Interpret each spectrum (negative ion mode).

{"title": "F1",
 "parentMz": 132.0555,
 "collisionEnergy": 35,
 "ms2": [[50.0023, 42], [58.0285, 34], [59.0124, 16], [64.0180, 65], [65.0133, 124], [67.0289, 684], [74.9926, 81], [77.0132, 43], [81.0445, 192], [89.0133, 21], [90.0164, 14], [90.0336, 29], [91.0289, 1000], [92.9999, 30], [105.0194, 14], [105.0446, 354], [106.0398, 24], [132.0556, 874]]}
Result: Neutral losses: HCN to 105.0446. Small ions: 105.0446 C6H5N2-, 91.0289 C5H3N2-. No formula scored well. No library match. tR 1309 s.

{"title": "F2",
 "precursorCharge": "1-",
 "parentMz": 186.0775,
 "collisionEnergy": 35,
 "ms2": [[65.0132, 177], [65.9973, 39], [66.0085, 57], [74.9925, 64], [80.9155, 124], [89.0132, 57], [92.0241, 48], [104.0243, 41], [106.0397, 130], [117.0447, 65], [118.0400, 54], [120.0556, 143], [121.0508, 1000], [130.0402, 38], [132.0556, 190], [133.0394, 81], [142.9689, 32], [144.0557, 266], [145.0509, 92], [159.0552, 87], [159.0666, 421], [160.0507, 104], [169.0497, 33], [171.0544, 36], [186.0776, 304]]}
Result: Ion C9H8N5-, likely [M-H]- of C9H9N5; structure open. This scan alone may not settle the call. tR 1316 s.
Peak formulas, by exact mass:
186.0776: C9H8N5- precursor
159.0666: C8H7N4- (HCN lost)
145.0509: C7H5N4- (C2H3N lost)
144.0557: C8H6N3- (CH2N2 lost)
132.0556: C7H6N3- (C2H2N2 lost)
121.0508: C5H5N4- (C4H3N lost)
120.0556: C6H6N3- (C3H2N2 lost)
118.0400: C6H4N3- (C3H4N2 lost)
117.0447: C7H5N2- (C2H3N3 lost)
106.0397: C5H4N3- (C4H4N2 lost)
92.0241: C4H2N3- (C5H6N2 lost)
65.0132: C3HN2-

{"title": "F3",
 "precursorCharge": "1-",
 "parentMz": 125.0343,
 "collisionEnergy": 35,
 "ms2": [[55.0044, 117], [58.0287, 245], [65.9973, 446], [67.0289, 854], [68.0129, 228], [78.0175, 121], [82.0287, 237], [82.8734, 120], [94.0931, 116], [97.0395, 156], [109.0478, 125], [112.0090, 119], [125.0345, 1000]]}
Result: Neutral losses: CO to 97.0395, HNCO to 82.0287. Small ions: 97.0395 C4H5N2O-, 82.0287 C4H4NO-. No formula scored well. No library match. tR 1319 s.

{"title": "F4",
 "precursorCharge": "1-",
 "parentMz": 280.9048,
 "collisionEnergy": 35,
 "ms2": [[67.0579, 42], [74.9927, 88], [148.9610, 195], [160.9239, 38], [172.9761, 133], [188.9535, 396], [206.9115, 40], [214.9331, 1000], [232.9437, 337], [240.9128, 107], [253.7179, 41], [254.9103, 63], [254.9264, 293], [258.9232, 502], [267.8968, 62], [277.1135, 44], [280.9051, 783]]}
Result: Likely inorganic or metal-containing ion. tR 1320 s.

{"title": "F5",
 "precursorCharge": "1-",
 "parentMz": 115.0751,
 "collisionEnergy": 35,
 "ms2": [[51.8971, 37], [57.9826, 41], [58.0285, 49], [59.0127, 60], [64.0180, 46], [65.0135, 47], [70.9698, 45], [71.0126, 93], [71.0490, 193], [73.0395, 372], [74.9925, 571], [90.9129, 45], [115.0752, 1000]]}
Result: Neutral losses: C4H8 to 59.0127. Small ions: 73.0395 C2H5N2O-, 71.0490 C4H7O-, 71.0126 C3H3O2-. No formula scored well. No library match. tR 1322 s.

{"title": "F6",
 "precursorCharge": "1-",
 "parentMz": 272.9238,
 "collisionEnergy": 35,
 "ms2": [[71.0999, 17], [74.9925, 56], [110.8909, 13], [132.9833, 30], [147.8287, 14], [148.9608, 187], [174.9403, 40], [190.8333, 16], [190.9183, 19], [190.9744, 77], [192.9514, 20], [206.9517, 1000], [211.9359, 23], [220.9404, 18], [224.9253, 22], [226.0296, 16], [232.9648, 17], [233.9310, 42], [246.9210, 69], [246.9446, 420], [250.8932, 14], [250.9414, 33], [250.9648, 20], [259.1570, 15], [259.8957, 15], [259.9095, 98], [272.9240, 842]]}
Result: Likely inorganic or metal-containing ion. tR 1325 s.

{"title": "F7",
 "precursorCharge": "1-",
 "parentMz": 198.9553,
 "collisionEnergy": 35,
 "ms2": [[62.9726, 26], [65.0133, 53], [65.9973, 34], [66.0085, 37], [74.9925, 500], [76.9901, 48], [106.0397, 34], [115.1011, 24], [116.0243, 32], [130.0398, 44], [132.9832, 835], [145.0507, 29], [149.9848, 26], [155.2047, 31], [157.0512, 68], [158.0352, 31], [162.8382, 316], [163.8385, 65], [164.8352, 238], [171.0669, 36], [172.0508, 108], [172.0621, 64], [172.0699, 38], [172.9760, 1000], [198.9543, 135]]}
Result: Likely inorganic or metal-containing ion. tR 1326 s.

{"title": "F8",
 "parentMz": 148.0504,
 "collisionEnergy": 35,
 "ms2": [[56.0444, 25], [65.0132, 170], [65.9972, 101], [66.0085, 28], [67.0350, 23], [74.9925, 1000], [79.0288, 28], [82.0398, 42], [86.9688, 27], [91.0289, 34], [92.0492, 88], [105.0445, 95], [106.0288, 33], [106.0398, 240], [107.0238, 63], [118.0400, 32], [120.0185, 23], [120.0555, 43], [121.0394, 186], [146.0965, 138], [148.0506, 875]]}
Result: Neutral losses: HCN to 121.0394, C2H2O to 106.0398. Small ions: 106.0398 C5H4N3-, 105.0445 C6H5N2-, 92.0492 C6H6N-. No formula scored well. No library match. tR 1327 s.

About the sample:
MS platform: Q Exactive
Preparation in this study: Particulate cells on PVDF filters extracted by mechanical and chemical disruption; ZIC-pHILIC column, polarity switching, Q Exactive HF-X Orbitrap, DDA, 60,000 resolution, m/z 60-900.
Study design: Stable-isotope probing of natural marine microbial communities from Puget Sound seawater spiked with 13C7,15N-labelled homarine. Particulate samples were collected over a time course (0 to 96 hours) to track homarine degradation products, with unamended seawater as control.
Time: 48 hours
Treatment: 13C7,15N-labelled homarine
Latitude and longitude as deposited: 48.15 N, 123.01 W
Material: marine particulate matter on filter
Dose: 90 nM
Method: HILIC negative mode DDA
Setting: Puget Sound seawater, 8 m depth, summer
Title: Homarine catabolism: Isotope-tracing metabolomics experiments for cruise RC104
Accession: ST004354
